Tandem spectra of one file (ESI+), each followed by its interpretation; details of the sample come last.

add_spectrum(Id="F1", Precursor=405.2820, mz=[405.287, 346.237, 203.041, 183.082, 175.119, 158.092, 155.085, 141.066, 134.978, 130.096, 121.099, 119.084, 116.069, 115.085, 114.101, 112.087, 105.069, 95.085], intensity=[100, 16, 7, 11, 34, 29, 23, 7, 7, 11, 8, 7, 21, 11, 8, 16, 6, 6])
Ion C22H37N4O3+, likely [M+H]+ of C22H36N4O3; structure open. Likely class: Carboxylic acids and derivatives. (p = 0.81). RT 486 s.
Peak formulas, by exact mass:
  95.085: C7H11+
  105.069: C8H9+
  112.087: C5H10N3+
  114.101: C5H12N3+
  115.085: C5H11N2O+
  119.084: C9H11+
  121.099: C9H13+
  130.096: C5H12N3O+
  141.066: C6H9N2O2+
  155.085: C12H11+
  158.092: C6H12N3O2+
  175.119: C6H15N4O2+
  183.082: C13H11O+
  346.237: C21H32NO3+
  405.287: C22H37N4O3+ (precursor)

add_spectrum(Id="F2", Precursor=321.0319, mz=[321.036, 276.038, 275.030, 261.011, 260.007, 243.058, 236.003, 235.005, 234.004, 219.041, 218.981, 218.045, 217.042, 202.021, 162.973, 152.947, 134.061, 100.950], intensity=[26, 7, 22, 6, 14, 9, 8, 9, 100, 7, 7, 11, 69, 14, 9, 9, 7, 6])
Ion C14H13N2O3S2+, likely [M+H]+ of C14H12N2O3S2; structure open. (p = 0.78). RT 458 s.
Structure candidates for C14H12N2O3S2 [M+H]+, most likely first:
  COc1ccccc1-c1nc(C2=NC(C(=O)O)CS2)cs1 (in silico): 0.13
  other: 0.87
Peak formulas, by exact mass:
  100.950: C3HS2+
  134.061: C8H8NO+
  217.042: C11H9N2OS+
  234.004: C11H8NOS2+
  243.058: C13H11N2OS+
  275.030: C13H11N2OS2+
  321.036: C14H13N2O3S2+ (precursor)

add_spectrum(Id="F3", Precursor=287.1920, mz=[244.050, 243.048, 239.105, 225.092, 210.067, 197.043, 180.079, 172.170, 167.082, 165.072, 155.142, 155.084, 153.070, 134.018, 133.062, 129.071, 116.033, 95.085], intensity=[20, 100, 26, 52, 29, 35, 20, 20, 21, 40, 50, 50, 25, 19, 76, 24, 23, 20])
Tentative composition C14H27N2O4+. A better scan would help confirm this. Some main peaks are unassigned, so the spectrum may be mixed. RT 457 s.

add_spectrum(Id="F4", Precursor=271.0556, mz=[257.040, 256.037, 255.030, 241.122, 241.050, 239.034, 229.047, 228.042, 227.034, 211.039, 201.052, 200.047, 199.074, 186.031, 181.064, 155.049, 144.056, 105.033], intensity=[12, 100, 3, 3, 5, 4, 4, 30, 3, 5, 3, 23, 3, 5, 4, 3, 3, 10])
Tentative composition C15H11O5+. A better scan would help confirm this. (p = 0.56). RT 433 s.
Peak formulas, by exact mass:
  105.033: C7H5O+
  181.064: C13H9O+
  211.039: C13H7O3+
  241.050: C14H9O4+

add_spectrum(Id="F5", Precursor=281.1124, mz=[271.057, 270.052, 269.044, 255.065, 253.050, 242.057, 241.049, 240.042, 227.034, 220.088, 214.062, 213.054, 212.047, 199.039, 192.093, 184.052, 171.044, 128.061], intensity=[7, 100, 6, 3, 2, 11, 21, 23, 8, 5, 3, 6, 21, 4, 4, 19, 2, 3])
Reads as metal adduct ion. (p = 0.71). RT 510 s.

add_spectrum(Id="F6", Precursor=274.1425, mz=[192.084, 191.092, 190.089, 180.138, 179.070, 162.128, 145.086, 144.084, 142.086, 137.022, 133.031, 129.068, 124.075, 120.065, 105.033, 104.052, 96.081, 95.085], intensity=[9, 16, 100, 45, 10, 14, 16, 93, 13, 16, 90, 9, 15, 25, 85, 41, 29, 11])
Tentative composition C16H20NO3+. A better scan would help confirm this. Some main peaks are unassigned, so the spectrum may be mixed. RT 473 s.

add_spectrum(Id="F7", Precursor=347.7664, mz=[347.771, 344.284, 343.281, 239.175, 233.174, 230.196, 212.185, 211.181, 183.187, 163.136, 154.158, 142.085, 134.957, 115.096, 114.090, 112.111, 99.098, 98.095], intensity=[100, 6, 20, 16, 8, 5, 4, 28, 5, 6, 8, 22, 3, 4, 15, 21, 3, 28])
By mass alone: 112.111 C7H14N+, 98.095 C6H12N+. No formula scored well. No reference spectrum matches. RT 469 s.

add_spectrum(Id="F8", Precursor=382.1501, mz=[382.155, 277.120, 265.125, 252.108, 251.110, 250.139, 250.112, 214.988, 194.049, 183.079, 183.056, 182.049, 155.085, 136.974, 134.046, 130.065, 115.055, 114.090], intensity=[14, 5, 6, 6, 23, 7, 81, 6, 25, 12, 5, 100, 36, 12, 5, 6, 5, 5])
Tentatively CSc1nc(NCC=C(C)C)c2ncn(C3OC(CO)C(O)C3O)c2n1 (C16H23N5O4S, [M+H]+). (p = 0.61). RT 425 s.
Structure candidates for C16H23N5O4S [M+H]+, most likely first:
  CSc1nc(NCC=C(C)C)c2ncn(C3OC(CO)C(O)C3O)c2n1: 0.61
  other: 0.39
Peak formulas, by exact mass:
  114.090: C6H12NO+
  130.065: C9H8N+
  155.085: C12H11+
  214.988: C5H3N4O4S+
  250.112: C11H16N5S+
  382.155: C16H24N5O4S+ (precursor)

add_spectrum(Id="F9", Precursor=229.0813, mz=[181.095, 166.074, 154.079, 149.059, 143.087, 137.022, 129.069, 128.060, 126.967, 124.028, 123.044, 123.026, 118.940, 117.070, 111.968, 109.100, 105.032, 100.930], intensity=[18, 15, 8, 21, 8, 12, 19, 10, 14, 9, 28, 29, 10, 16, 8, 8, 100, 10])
Ranked ion formulas (unconfirmed): C9H13N2O5+, score 0.09. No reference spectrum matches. RT 508 s.

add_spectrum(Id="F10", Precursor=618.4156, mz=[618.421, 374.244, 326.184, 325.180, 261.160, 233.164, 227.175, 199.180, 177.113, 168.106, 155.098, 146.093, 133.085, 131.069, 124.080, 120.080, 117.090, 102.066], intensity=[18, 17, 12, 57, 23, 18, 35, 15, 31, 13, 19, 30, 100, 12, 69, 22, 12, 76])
Ion C33H56N5O6+, likely [M+H]+ of C33H55N5O6; structure open. A better scan would help confirm this. (p = 0.89). RT 493 s.
Peak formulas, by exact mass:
  102.066: C3H8N3O+
  117.090: C6H13O2+
  120.080: C8H10N+
  131.069: C6H11O3+
  199.180: C11H23N2O+
  227.175: C12H23N2O2+
  233.164: C14H21N2O+
  374.244: C21H32N3O3+
  618.421: C33H56N5O6+ (precursor)

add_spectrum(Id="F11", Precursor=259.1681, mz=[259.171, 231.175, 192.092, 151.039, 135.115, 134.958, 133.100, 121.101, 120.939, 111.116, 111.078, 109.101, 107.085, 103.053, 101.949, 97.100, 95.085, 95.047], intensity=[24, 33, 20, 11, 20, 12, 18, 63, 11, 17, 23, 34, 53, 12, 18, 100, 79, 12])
Tentative composition C17H23O2+. A better scan would help confirm this. (p = 0.64). RT 454 s.
Structure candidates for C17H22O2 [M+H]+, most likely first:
  3,7-dimethylocta-1,6-dien-3-yl benzoate, C=CC(C)(CCC=C(C)C)OC(=O)c1ccccc1: 0.18
  other: 0.82
Peak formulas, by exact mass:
  95.047: C6H7O+
  95.085: C7H11+
  97.100: C7H13+
  103.053: C8H7+
  107.085: C8H11+
  109.101: C8H13+
  111.078: C7H11O+
  111.116: C8H15+
  121.101: C9H13+
  135.115: C10H15+
  231.175: C16H23O+

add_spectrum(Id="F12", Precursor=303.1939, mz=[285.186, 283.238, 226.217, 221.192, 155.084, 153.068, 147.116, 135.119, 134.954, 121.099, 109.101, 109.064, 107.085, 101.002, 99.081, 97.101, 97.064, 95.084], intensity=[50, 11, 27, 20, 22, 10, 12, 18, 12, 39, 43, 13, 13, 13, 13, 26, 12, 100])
Tentative composition C19H27O3+. A better scan would help confirm this. (p = 0.78). RT 500 s.
Peak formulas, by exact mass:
  95.084: C7H11+
  97.064: C6H9O+
  97.101: C7H13+
  99.081: C6H11O+
  107.085: C8H11+
  109.064: C7H9O+
  109.101: C8H13+
  121.099: C9H13+
  147.116: C11H15+
  153.068: C12H9+
  155.084: C12H11+
  285.186: C19H25O2+

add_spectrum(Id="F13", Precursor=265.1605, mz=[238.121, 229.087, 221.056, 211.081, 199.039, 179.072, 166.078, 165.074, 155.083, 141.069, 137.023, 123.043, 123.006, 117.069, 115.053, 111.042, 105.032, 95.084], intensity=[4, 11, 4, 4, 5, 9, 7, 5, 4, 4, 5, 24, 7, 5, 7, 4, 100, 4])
Ranked ion formulas (unconfirmed): C12H25O6+, score 0.29. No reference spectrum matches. RT 504 s.

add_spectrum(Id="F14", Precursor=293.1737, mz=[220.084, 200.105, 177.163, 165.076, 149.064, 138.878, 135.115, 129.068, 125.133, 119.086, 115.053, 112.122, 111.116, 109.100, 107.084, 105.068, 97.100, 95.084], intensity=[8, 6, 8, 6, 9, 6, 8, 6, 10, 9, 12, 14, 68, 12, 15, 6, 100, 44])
Ranked ion formulas (unconfirmed): C17H25O4+, score 0.65; C18H21N4+, score 0.35. Top candidate: [M+H]+ of C17H24O4. Assuming C17H25O4+: main product ions: 177.163 C13H21+, 135.115 C10H15+, 129.068 C10H9+, 125.133 C9H17+, 119.086 C9H11+, 115.053 C9H7+, 111.116 C8H15+, 109.100 C8H13+, 107.084 C8H11+, 105.068 C8H9+, 97.100 C7H13+, 95.084 C7H11+. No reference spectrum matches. RT 492 s.

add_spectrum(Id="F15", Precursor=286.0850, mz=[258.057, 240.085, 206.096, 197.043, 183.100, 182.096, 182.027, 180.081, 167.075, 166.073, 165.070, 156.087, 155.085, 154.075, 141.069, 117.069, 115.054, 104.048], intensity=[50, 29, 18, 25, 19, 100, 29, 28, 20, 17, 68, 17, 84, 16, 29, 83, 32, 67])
Ranked ion formulas (unconfirmed): C16H16NO2S+, score 0.08. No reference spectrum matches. RT 442 s.

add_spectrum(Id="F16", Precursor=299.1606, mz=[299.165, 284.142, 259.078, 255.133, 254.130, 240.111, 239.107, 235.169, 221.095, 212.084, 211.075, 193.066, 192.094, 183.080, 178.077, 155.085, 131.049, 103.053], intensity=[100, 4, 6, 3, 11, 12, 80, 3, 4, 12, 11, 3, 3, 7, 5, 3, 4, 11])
Reads as calcium adduct ion (CaC13H27N2O3+). (p = 0.57). RT 455 s.

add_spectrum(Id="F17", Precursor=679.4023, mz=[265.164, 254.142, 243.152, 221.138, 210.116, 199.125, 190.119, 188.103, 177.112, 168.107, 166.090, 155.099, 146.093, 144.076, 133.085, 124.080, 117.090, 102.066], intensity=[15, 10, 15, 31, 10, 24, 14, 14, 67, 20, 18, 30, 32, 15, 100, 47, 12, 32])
Tentatively HO-PEG15-OH, OCCOCCOCCOCCOCCOCCOCCOCCOCCOCCOCCOCCOCCOCCOCCO (C30H62O16, [M+H]+). Likely class: Organooxygen compounds. (p = 0.61). RT 459 s.
Structure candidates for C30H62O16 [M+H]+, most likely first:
  HO-PEG15-OH, OCCOCCOCCOCCOCCOCCOCCOCCOCCOCCOCCOCCOCCOCCOCCO: 0.61
  other: 0.39
Peak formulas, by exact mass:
  117.090: C6H13O2+
  221.138: C10H21O5+
  265.164: C12H25O6+

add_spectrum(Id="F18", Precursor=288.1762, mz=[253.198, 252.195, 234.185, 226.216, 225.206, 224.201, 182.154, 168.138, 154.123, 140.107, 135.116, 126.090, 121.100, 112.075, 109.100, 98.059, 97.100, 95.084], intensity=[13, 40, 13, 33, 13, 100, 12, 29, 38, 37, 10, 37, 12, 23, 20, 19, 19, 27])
By mass alone: 97.100 C7H13+. No formula scored well. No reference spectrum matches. RT 480 s.

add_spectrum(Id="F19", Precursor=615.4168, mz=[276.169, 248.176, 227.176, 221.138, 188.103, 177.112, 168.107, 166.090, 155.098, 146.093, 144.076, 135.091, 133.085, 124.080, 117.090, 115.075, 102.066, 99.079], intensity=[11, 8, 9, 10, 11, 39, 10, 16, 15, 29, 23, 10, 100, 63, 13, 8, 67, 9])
[M+H]+ of C33H54N6O5; a weak lead is GameXPeptide F, CC(C)CC1NC(=O)C(Cc2ccc(N)cc2)NC(=O)C(CC(C)C)NC(=O)C(CC(C)C)NC(=O)C(CC(C)C)NC1=O or something close to it. A better scan would help confirm this. (p = 0.66). RT 513 s.
Structure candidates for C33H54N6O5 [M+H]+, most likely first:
  GameXPeptide F, CC(C)CC1NC(=O)C(Cc2ccc(N)cc2)NC(=O)C(CC(C)C)NC(=O)C(CC(C)C)NC(=O)C(CC(C)C)NC1=O: 0.66
  other: 0.34
Peak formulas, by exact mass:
  99.079: C6H11O+
  102.066: C3H8N3O+
  115.075: C6H11O2+
  117.090: C6H13O2+
  248.176: C14H22N3O+
  276.169: C15H22N3O2+

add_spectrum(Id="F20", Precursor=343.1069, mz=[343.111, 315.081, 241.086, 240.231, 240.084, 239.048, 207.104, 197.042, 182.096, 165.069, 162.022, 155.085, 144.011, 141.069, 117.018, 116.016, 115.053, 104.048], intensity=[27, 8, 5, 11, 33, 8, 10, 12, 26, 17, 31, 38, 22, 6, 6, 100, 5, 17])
Tentative composition C18H19N2O3S+. (p = 0.57). RT 496 s.
Peak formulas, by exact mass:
  104.048: C7H6N+
  115.053: C9H7+
  116.016: C4H6NOS+
  141.069: C11H9+
  144.011: C5H6NO2S+
  155.085: C12H11+
  162.022: C5H8NO3S+
  182.096: C13H12N+
  197.042: C13H9S+
  240.084: C15H14NS+
  315.081: C16H15N2O3S+
  343.111: C18H19N2O3S+ (precursor)

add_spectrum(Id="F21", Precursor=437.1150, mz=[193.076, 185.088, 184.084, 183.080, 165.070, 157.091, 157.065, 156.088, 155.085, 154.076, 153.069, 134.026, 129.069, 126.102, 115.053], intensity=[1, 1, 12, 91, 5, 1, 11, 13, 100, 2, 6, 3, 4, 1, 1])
Ranked ion formulas (unconfirmed): C21H22N2NaO5S+, score 0.18. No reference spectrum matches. RT 412 s.

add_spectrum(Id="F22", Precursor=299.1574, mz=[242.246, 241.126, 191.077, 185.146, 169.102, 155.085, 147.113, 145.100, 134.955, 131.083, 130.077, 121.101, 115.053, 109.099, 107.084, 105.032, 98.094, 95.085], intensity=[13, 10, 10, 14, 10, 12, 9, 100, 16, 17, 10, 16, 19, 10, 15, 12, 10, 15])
By mass alone: 121.101 C9H13+, 98.094 C6H12N+. Ranked ion formulas (unconfirmed): C14H23N2O5+, score 0.26. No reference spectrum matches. RT 509 s.

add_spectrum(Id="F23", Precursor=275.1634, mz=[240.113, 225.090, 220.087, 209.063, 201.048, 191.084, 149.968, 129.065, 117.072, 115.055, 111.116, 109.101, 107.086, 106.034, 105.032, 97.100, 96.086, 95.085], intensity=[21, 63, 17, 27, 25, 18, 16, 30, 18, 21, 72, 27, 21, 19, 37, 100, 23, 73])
By mass alone: 111.116 C8H15+, 107.086 C8H11+, 97.100 C7H13+, 95.085 C7H11+. No formula scored well. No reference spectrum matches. RT 492 s.

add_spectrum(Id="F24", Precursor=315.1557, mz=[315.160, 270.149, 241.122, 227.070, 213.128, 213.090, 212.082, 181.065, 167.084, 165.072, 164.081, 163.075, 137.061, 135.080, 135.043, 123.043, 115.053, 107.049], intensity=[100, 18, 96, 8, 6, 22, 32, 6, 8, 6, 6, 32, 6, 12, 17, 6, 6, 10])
Reads as calcium adduct ion (CaC13H27N2O4+). (p = 0.54). RT 491 s.

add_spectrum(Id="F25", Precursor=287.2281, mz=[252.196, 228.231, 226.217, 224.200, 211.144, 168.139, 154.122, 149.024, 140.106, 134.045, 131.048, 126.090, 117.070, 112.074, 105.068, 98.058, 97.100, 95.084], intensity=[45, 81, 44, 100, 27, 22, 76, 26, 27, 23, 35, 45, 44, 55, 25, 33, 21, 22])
Ranked ion formulas (unconfirmed): C15H31N2O3+, score 0.12. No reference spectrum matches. RT 484 s.

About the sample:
Sample origin: Photorhabdus or Xenorhabdus
Acquired on: impact
Preparation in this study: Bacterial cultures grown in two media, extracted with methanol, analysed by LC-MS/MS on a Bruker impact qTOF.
Extract: methanol
Material: bacterial culture extract
Method: Bruker impact qTOF LC-MS/MS
Title: PhotoXeno Thai screen
Keywords: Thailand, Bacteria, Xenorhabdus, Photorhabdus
